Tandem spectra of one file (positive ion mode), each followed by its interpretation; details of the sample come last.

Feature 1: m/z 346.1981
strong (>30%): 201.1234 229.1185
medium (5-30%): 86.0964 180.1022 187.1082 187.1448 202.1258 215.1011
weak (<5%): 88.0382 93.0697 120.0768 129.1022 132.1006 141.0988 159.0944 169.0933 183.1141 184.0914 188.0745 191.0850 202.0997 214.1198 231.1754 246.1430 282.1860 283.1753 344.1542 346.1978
Tentative composition C15H28N3O6+. Confidence 0.58. Retention 137 s.
Possible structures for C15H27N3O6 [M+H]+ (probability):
  Leu-Asp-Val, CC(C)CC(N)C(=O)NC(CC(=O)O)C(=O)NC(C(=O)O)C(C)C 21%
  Asp-Leu-Val, CC(C)CC(NC(=O)C(N)CC(=O)O)C(=O)NC(C(=O)O)C(C)C 10%
  Asp-Ile-Val, CCC(C)C(NC(=O)C(N)CC(=O)O)C(=O)NC(C(=O)O)C(C)C 7%
  Ile-Asp-Val, CCC(C)C(N)C(=O)NC(CC(=O)O)C(=O)NC(C(=O)O)C(C)C 5%
  something else 57%
Assigned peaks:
  346.1978 C15H28N3O6+ precursor
  229.1185 C10H17N2O4+
  215.1011 C9H15N2O4+
  201.1234 C9H17N2O3+
  187.1082 C8H15N2O3+
  180.1022 C10H14NO2+
  86.0964 C5H12N+

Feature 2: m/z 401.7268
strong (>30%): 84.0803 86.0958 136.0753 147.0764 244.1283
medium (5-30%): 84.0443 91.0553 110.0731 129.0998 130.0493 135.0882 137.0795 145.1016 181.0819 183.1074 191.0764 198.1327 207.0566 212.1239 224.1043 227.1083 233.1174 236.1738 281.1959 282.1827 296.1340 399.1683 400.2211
By mass alone: 145.1016 C11H13+, 130.0493 C5H8NO3+, 86.0958 C5H12N+, 84.0803 C5H10N+, 84.0443 C4H6NO+. Commonly read as 86.0958 (leucine or isoleucine immonium), 84.0803 (lysine or pipecolate immonium), 84.0443 (glutamate or glutamine fragment), though other structures fit. Retention 133 s.

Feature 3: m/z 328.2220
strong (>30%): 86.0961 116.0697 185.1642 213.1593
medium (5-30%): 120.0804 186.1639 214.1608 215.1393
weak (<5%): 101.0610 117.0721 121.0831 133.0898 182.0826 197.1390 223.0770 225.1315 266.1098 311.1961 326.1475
Tentatively Ile-Val-Pro, CCC(C)C(N)C(=O)NC(C(=O)N1CCCC1C(=O)O)C(C)C or a related isomer (C16H29N3O4, [M+H]+). Confidence 0.52. Retention 124 s.
Possible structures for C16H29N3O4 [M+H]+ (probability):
  Val-Leu-Pro, CC(C)CC(NC(=O)C(N)C(C)C)C(=O)N1CCCC1C(=O)O 29%
  Val-Ile-Pro, CCC(C)C(NC(=O)C(N)C(C)C)C(=O)N1CCCC1C(=O)O 14%
  Ile-Val-Pro, CCC(C)C(N)C(=O)NC(C(=O)N1CCCC1C(=O)O)C(C)C 6%
  Leu-Val-Pro, CC(C)CC(N)C(=O)NC(C(=O)N1CCCC1C(=O)O)C(C)C 5%
  something else 46%
Assigned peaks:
  215.1393 C10H19N2O3+
  213.1593 C11H21N2O2+
  185.1642 C10H21N2O+
  120.0804 C8H10N+
  116.0697 C5H10NO2+
  86.0961 C5H12N+

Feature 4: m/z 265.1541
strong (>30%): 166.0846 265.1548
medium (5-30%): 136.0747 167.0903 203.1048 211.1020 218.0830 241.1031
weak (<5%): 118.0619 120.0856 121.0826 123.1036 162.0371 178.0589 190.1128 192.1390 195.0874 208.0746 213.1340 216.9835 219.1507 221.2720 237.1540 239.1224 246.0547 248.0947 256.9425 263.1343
Ion C14H21N2O3+, likely [M+H]+ of C14H20N2O3; structure open. Confidence 0.85. Retention 114 s.
Assigned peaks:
  265.1548 C14H21N2O3+ precursor
  203.1048 C13H15O2+ (loss of CH6N2O)
  166.0846 C9H12NO2+ (loss of C5H9NO)
  136.0747 C8H10NO+

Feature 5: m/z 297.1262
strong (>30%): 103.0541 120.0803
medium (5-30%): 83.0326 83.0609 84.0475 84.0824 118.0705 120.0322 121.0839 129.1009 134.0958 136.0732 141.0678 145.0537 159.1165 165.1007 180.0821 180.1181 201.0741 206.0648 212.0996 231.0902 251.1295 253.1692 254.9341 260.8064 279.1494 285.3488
Tentative composition C14H21N2O3S+. Confidence 0.59. Retention 134 s.
Assigned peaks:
  165.1007 C9H13N2O+
  159.1165 C12H15+
  134.0958 C9H12N+
  129.1009 C6H13N2O+
  120.0803 C8H10N+
  120.0322 C6H4N2O+•
  103.0541 C8H7+
  83.0609 C4H7N2+

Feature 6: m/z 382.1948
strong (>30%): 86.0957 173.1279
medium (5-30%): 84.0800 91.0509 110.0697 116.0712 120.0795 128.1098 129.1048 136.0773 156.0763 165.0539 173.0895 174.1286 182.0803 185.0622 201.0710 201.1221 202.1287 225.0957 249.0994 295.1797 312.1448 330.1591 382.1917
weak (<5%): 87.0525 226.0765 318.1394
Tentative composition C18H28N3O6+. This scan alone may not settle the call. Confidence 0.70. Retention 136 s.
Possible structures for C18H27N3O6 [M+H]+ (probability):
  Ser-Leu-Tyr, CC(C)CC(NC(=O)C(N)CO)C(=O)NC(Cc1ccc(O)cc1)C(=O)O 15%
  Ser-Ile-Tyr, CCC(C)C(NC(=O)C(N)CO)C(=O)NC(Cc1ccc(O)cc1)C(=O)O 5%
  Tyr-Ser-Leu, CC(C)CC(NC(=O)C(CO)NC(=O)C(N)Cc1ccc(O)cc1)C(=O)O 5%
  something else 75%
Assigned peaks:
  382.1917 C18H28N3O6+ precursor
  312.1448 C15H22NO6+ (loss of C3H6N2)
  201.1221 C9H17N2O3+
  182.0803 C9H12NO3+
  173.1279 C8H17N2O2+
  165.0539 C9H9O3+
  156.0763 C6H10N3O2+
  120.0795 C8H10N+
  116.0712 C5H10NO2+
  86.0957 C5H12N+
  84.0800 C5H10N+

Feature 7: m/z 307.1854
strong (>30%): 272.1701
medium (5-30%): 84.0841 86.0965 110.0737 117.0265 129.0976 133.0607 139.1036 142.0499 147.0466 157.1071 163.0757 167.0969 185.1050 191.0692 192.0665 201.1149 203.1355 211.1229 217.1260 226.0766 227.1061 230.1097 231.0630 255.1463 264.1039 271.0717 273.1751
By mass alone: 157.1071 C6H13N4O+, 86.0965 C5H12N+. Commonly read as 86.0965 (leucine or isoleucine immonium), though other structures fit. Retention 126 s.

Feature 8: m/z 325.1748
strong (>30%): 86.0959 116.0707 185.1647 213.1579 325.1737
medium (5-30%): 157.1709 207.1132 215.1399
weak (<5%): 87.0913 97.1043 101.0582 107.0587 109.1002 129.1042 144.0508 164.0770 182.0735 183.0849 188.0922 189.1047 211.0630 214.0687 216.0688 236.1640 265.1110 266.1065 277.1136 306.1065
Tentative composition C16H25N2O5+. This scan alone may not settle the call. Confidence 0.80. Retention 121 s.
Assigned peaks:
  325.1737 C16H25N2O5+ precursor
  213.1579 C11H21N2O2+
  207.1132 C11H15N2O2+
  185.1647 C10H21N2O+
  116.0707 C5H10NO2+
  86.0959 C5H12N+

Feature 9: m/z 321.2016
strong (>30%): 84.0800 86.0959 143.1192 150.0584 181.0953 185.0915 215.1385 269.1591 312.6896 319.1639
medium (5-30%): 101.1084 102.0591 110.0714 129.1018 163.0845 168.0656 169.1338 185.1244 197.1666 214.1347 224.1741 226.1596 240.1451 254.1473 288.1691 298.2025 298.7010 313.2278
By mass alone: 169.1338 C9H17N2O+, 86.0959 C5H12N+, 84.0800 C5H10N+. Commonly read as 86.0959 (leucine or isoleucine immonium), 84.0800 (lysine or pipecolate immonium), though other structures fit. Retention 134 s.

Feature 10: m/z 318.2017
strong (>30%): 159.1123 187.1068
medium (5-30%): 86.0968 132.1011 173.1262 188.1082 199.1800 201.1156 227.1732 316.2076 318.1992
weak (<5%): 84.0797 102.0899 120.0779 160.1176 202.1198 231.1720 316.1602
Ion C14H28N3O5+, likely [M+H]+ of C14H27N3O5; structure open. Class: Carboxylic acids and derivatives. Confidence 0.95. Retention 130 s.
Possible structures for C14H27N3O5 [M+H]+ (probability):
  Ser-Val-Leu, CC(C)CC(NC(=O)C(NC(=O)C(N)CO)C(C)C)C(=O)O 25%
  Ser-Val-Ile, CCC(C)C(NC(=O)C(NC(=O)C(N)CO)C(C)C)C(=O)O 12%
  something else 63%
Assigned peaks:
  318.1992 C14H28N3O5+ precursor
  227.1732 C12H23N2O2+ (loss of C2H5NO3)
  199.1800 C11H23N2O+
  187.1068 C8H15N2O3+
  159.1123 C7H15N2O2+
  132.1011 C6H14NO2+
  86.0968 C5H12N+

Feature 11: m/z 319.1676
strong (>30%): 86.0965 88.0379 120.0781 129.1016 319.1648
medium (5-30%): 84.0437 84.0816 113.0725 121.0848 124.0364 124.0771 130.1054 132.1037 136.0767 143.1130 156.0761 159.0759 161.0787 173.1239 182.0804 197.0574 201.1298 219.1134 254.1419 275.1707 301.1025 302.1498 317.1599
By mass alone: 121.0848 C5H13O3+, 86.0965 C5H12N+, 84.0437 C4H6NO+. Commonly read as 86.0965 (leucine or isoleucine immonium), 84.0437 (glutamate or glutamine fragment), though other structures fit. Retention 136 s.

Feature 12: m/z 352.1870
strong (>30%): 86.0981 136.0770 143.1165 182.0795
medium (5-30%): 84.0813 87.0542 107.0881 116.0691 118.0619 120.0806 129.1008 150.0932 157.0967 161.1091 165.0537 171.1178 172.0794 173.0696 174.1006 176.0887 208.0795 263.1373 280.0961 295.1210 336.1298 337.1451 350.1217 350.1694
Ion C17H26N3O5+, likely [M+H]+ of C17H25N3O5; structure open. Retention 135 s.

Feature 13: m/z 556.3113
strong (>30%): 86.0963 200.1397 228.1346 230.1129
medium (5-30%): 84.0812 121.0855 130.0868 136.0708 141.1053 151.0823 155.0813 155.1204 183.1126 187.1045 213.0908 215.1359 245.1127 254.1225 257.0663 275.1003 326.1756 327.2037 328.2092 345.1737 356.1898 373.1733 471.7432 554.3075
By mass alone: 130.0868 C6H12NO2+, 121.0855 C5H13O3+, 86.0963 C5H12N+, 84.0812 C5H10N+. Commonly read as 86.0963 (leucine or isoleucine immonium), though other structures fit. Retention 137 s.

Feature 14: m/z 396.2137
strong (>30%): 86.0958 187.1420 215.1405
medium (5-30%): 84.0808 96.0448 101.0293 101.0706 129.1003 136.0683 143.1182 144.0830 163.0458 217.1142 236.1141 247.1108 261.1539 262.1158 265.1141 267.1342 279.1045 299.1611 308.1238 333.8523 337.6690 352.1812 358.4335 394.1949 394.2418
By mass alone: 143.1182 C7H15N2O+, 101.0706 C4H9N2O+, 96.0448 C5H6NO+, 86.0958 C5H12N+, 84.0808 C5H10N+. Commonly read as 86.0958 (leucine or isoleucine immonium), 84.0808 (lysine or pipecolate immonium), though other structures fit. Retention 135 s.

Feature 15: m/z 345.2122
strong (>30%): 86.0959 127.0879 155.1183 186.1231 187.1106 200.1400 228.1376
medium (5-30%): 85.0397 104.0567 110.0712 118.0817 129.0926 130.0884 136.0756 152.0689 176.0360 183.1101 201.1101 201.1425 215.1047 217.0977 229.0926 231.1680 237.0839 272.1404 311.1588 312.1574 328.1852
Tentative composition C15H29N4O5+. This scan alone may not settle the call. Confidence 0.75. Retention 131 s.
Possible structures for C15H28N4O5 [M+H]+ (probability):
  Asn-Ile-Val, CCC(C)C(NC(=O)C(N)CC(N)=O)C(=O)NC(C(=O)O)C(C)C 4%
  Val-Asn-Ile, CCC(C)C(NC(=O)C(CC(N)=O)NC(=O)C(N)C(C)C)C(=O)O 4%
  COC(=O)C(C)(C)NC(=O)C(CC(C)C)NC(=O)CNC(=O)CN 3%
  Asn-Val-Ile, CCC(C)C(NC(=O)C(NC(=O)C(N)CC(N)=O)C(C)C)C(=O)O 3%
  something else 86%
Assigned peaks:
  328.1852 C15H26N3O5+ (loss of NH3)
  231.1680 C11H23N2O3+
  229.0926 C8H13N4O4+
  228.1376 C13H16N4+•
  217.0977 C12H13N2O2+
  187.1106 C13H15O+
  186.1231 C8H16N3O2+
  155.1183 C8H15N2O+
  152.0689 C6H8N4O+•
  136.0756 C8H10NO+
  110.0712 C5H8N3+
  86.0959 C5H12N+
  85.0397 C3H5N2O+

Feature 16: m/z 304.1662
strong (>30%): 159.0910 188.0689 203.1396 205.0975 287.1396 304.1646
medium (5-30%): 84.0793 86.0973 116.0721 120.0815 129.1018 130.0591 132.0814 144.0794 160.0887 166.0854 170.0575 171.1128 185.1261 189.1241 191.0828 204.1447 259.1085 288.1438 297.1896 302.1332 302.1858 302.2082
[M+H]+ of C16H21N3O3; probably Val-trp, CC(C)C(N)C(=O)NC(Cc1c[nH]c2ccccc12)C(=O)O or a near isomer. Class: Carboxylic acids and derivatives. Confidence 0.76. Retention 138 s.
Possible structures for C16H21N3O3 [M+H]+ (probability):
  tryptophylvaline, CC(C)C(NC(=O)C(N)Cc1c[nH]c2ccccc12)C(=O)O 11%
  Val-trp, CC(C)C(N)C(=O)NC(Cc1c[nH]c2ccccc12)C(=O)O 10%
  something else 79%
Assigned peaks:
  304.1646 C16H22N3O3+ precursor
  287.1396 C16H19N2O3+ (loss of NH3)
  259.1085 C14H15N2O3+ (loss of C2H7N)
  205.0975 C11H13N2O2+ (loss of C5H9NO)
  188.0689 C11H10NO2+
  171.1128 C8H15N2O2+
  166.0854 C9H12NO2+
  159.0910 C10H11N2+
  144.0794 C10H10N+
  129.1018 C6H13N2O+

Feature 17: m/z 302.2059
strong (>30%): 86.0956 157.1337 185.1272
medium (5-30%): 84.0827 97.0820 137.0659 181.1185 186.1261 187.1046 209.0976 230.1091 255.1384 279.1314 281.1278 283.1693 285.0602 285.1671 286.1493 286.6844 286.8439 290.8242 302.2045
Ion C14H28N3O4+, likely [M+H]+ of C14H27N3O4; structure open. This scan alone may not settle the call. Confidence 0.73. Retention 122 s.
Possible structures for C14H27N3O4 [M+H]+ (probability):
  Leu-Ala-Val, CC(C)CC(N)C(=O)NC(C)C(=O)NC(C(=O)O)C(C)C 5%
  Ala-Leu-Val, CC(C)CC(NC(=O)C(C)N)C(=O)NC(C(=O)O)C(C)C 5%
  Ile-Ala-Val, CCC(C)C(N)C(=O)NC(C)C(=O)NC(C(=O)O)C(C)C 5%
  Ala-Ile-Val, CCC(C)C(NC(=O)C(C)N)C(=O)NC(C(=O)O)C(C)C 5%
  something else 80%
Assigned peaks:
  302.2045 C14H28N3O4+ precursor
  186.1261 C13H16N+
  185.1272 C9H17N2O2+
  181.1185 C6H17N2O4+
  157.1337 C8H17N2O+
  86.0956 C5H12N+

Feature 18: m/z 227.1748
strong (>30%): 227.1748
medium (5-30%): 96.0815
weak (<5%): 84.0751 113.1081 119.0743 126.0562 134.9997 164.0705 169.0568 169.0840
Tentative composition C12H23N2O2+. Retention 113 s.

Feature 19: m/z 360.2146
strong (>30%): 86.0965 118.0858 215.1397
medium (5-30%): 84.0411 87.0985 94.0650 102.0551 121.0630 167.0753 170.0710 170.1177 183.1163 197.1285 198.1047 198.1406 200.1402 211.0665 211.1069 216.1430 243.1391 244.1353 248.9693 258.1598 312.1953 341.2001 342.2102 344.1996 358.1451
By mass alone: 170.1177 C9H16NO2+, 118.0858 C5H12NO2+, 102.0551 C4H8NO2+, 94.0650 C6H8N+, 86.0965 C5H12N+. Commonly read as 86.0965 (leucine or isoleucine immonium), though other structures fit. Retention 115 s.

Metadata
Organism: Homo sapiens
MS platform: maXis
Extract: methanol-water (1:1)
Method: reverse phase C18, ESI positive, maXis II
Clinical group: healthy
Material: feces
Data set: twin study
Keywords: fecal, NAFLD, twins
Repository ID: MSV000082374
